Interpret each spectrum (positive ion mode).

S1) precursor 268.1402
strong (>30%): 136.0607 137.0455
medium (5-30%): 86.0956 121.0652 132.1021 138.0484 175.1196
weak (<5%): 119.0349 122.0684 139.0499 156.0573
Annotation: Likely formula C11H17N5O3 ([M+H]+, ion C11H18N5O3+). Class: Carboxylic acids and derivatives. (p = 0.87). Retention 0.4 min.
Peaks: 137.0455 C5H5N4O+; 136.0607 C5H6N5+; 132.1021 C6H14NO2+; 121.0652 C8H9O+; 86.0956 C5H12N+

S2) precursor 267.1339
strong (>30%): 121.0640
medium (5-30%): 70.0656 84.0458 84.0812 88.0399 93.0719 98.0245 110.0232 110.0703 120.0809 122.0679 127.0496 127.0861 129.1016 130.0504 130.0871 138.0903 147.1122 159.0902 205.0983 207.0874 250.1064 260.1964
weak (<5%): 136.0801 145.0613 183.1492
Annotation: Likely formula C13H18N2O4 ([M+H]+, ion C13H19N2O4+). Class: Carboxylic acids and derivatives. (p = 0.81). Retention 0.7 min.
Peaks: 250.1064 C13H16NO4+ loss of NH3; 183.1492 C10H19N2O+ loss of C3O3; 147.1122 C6H15N2O2+; 145.0613 C5H9N2O3+; 138.0903 C8H12NO+; 130.0504 C5H8NO3+; 129.1016 C6H13N2O+; 127.0861 C6H11N2O+; 127.0496 C5H7N2O2+; 121.0640 C8H9O+; 120.0809 C8H10N+; 110.0232 C5H4NO2+; 98.0245 C4H4NO2+; 88.0399 C3H6NO2+; 84.0812 C5H10N+; 70.0656 C4H8N+
Ranked candidates for C13H18N2O4 [M+H]+: gamma-glutamyltyramine, NC(CCC(=O)NCCc1ccc(O)cc1)C(=O)O, p=0.09; NC(=O)CCC(NCCc1ccc(O)cc1)C(=O)O, p=0.09; something else, p=0.82

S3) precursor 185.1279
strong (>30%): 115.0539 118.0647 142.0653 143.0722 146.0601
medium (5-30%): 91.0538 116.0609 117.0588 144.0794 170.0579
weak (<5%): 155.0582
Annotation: Tentative composition C9H17N2O2+. Much of the strong signal is not assigned to this ion. Retention 0.8 min.

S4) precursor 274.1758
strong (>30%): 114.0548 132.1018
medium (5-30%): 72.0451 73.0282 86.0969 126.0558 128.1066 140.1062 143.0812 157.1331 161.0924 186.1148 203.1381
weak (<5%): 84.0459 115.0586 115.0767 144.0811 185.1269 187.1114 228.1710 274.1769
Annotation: Likely formula C12H23N3O4 ([M+H]+, ion C12H24N3O4+). (p = 0.78). Retention 1.2 min.
Peaks: 274.1769 precursor; 203.1381 C9H19N2O3+ loss of C3H5NO; 186.1148 C12H14N2+•; 161.0924 C6H13N2O3+; 157.1331 C8H17N2O+; 143.0812 C6H11N2O2+; 140.1062 C8H14NO+; 132.1018 C6H14NO2+; 128.1066 C7H14NO+; 114.0548 C5H8NO2+; 86.0969 C5H12N+; 73.0282 C3H5O2+; 72.0451 C3H6NO+

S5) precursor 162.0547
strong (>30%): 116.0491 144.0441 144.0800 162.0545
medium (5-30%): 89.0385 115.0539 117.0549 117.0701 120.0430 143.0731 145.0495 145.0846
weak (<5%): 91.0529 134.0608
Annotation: Likely formula C9H7NO2 ([M+H]+, ion C9H8NO2+). Retention 1.3 min.

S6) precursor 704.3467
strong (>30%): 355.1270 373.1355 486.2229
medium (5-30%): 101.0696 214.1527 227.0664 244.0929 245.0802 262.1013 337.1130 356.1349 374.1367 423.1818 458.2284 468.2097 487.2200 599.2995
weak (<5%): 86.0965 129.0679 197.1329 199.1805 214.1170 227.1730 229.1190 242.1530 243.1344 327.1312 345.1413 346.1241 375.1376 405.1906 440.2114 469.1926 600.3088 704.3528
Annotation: Likely formula C29H49N7O13 ([M+H]+, ion C29H50N7O13+). (p = 0.88). Retention 3.1 min.
Peaks: 704.3528 precursor; 468.2097 C20H30N5O8+; 405.1906 C22H29O7+; 355.1270 C19H19N2O5+; 245.0802 C14H13O4+; 242.1530 C16H20NO+

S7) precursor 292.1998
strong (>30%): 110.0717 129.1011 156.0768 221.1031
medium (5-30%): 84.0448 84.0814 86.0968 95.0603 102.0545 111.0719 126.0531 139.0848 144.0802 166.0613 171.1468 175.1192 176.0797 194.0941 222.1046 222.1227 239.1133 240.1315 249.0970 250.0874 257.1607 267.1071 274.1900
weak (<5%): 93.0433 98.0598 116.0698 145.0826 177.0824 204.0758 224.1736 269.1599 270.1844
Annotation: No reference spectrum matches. No formula scored well. Low-mass fragments fit 144.0802 C10H10N+, 102.0545 C4H8NO2+, 95.0603 C5H7N2+, 86.0968 C5H12N+, 84.0814 C5H10N+, 84.0448 C4H6NO+. Retention 3.1 min.

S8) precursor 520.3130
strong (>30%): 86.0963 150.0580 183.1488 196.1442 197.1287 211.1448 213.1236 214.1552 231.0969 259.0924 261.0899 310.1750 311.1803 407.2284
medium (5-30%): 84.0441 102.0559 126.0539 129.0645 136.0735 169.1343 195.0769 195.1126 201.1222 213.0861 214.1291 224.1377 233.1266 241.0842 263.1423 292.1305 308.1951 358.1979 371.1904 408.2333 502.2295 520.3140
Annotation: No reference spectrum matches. No formula scored well. Low-mass fragments fit 86.0963 C5H12N+, 84.0441 C4H6NO+. Retention 3.2 min.

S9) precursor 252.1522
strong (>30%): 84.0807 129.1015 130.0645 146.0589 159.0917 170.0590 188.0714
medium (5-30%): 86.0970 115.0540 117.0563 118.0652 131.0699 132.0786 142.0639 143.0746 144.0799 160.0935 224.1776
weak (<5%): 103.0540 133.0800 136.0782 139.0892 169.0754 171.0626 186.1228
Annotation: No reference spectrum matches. No formula scored well. Low-mass fragments fit 118.0652 C8H8N+, 86.0970 C5H12N+, 84.0807 C5H10N+. Retention 3.4 min.

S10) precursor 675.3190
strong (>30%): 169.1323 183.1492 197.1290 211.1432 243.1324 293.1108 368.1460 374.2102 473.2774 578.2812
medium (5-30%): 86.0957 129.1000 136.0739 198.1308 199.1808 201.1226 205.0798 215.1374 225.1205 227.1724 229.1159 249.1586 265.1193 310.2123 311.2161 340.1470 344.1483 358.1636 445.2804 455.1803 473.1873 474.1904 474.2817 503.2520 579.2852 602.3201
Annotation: Likely formula C28H46N6O13 ([M+H]+, ion C28H47N6O13+). A better scan would help confirm this. (p = 0.85). Retention 3.4 min.
Peaks: 474.1904 C16H32N3O13+; 473.2774 C25H37N4O5+; 473.1873 C19H29N4O10+; 455.1803 C21H29NO10+•; 374.2102 C25H28NO2+; 310.2123 C16H28N3O3+; 265.1193 C14H13N6+; 249.1586 C14H21N2O2+; 229.1159 C8H15N5O3+•; 211.1432 C11H19N2O2+; 201.1226 C9H17N2O3+; 199.1808 C11H23N2O+; 197.1290 C10H17N2O2+; 183.1492 C10H19N2O+; 169.1323 C9H17N2O+; 136.0739 C6H8N4+•; 86.0957 C5H12N+

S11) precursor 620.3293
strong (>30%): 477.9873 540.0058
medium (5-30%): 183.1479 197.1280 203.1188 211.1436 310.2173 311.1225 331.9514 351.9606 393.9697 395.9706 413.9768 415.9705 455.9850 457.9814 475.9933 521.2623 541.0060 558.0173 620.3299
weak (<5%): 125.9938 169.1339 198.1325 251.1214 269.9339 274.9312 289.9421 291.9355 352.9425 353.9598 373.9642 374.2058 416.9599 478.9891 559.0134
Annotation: Ion formula C30H46N5O9+; adduct and structure open. A better scan would help confirm this. Much of the strong signal is not assigned to this ion. Retention 3.4 min.

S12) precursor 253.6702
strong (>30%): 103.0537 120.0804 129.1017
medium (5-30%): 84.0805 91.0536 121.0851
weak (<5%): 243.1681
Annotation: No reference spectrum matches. No formula scored well. Retention 3.5 min.

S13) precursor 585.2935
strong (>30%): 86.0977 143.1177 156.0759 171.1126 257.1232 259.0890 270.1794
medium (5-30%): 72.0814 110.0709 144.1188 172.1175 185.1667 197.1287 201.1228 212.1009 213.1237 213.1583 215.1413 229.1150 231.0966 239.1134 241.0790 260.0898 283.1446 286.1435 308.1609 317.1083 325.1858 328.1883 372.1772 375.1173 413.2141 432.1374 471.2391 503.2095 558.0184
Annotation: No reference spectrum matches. No formula scored well. Low-mass fragments fit 156.0759 C6H10N3O2+, 143.1177 C7H15N2O+, 110.0709 C5H8N3+, 72.0814 C4H10N+. Retention 3.5 min.

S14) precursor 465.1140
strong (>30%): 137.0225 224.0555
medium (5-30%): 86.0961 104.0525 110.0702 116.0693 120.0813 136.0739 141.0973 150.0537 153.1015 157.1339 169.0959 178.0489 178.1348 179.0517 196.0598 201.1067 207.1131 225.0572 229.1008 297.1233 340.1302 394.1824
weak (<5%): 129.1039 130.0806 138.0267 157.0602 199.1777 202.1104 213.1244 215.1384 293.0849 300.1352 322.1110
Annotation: Tentatively 2,3-dihydroxy-N-benzoylserine dimer, O=C(NC(COC(=O)C(CO)NC(=O)c1cccc(O)c1O)C(=O)O)c1cccc(O)c1O or a related isomer (C20H20N2O11, [M+H]+). (p = 0.50). Retention 3.7 min.
Peaks: 297.1233 C17H17N2O3+; 229.1008 C18H13+; 224.0555 C10H10NO5+; 207.1131 C11H15N2O2+; 196.0598 C9H10NO4+; 178.0489 C9H8NO3+; 169.0959 C8H13N2O2+; 157.0602 C6H9N2O3+; 153.1015 C8H13N2O+; 150.0537 C8H8NO2+; 137.0225 C7H5O3+; 120.0813 C8H10N+; 86.0961 C5H12N+
Ranked candidates for C20H20N2O11 [M+H]+: 2,3-dihydroxy-N-benzoylserine dimer, O=C(NC(COC(=O)C(CO)NC(=O)c1cccc(O)c1O)C(=O)O)c1cccc(O)c1O, p=0.40; O=C(NC(CO)C(=O)N(C(=O)c1cccc(O)c1O)C(CO)C(=O)O)c1cccc(O)c1O, p=0.08; NC(CO)C(=O)OCC(C(=O)O)N(C(=O)c1cccc(O)c1O)C(=O)c1cccc(O)c1O, p=0.06; O=C(COc1ccc([N+](=O)[O-])cc1)OCCOCCOC(=O)COc1ccc([N+](=O)[O-])cc1, p=0.03; something else, p=0.43

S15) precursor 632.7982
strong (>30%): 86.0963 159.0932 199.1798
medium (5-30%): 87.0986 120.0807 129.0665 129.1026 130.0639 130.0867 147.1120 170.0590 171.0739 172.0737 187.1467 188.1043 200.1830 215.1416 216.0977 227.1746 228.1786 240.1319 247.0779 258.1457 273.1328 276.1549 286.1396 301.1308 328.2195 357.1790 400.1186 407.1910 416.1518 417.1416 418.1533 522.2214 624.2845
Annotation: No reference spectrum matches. No formula scored well. Low-mass fragments fit 147.1120 C6H15N2O2+, 130.0867 C6H12NO2+, 129.1026 C6H13N2O+, 120.0807 C8H10N+, 86.0963 C5H12N+. Retention 3.8 min.

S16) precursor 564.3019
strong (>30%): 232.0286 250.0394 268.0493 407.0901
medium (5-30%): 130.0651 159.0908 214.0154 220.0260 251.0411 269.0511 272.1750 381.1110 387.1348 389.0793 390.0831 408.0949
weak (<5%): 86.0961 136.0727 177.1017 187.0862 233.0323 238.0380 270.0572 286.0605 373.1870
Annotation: Tentative composition C25H43N5NaO8+. Another ion of the same compound would help confirm this. (p = 0.75). Retention 3.8 min.
Peaks: 272.1750 C16H22N3O+; 159.0908 C10H11N2+; 130.0651 C9H8N+; 86.0961 C5H12N+

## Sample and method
Source given for the study: food metagenome
Instrument: maXis
Material: food and beverage
Method: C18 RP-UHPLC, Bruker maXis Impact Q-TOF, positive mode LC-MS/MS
Extract: ethanol
Study: Global Foodomics dataset 3500
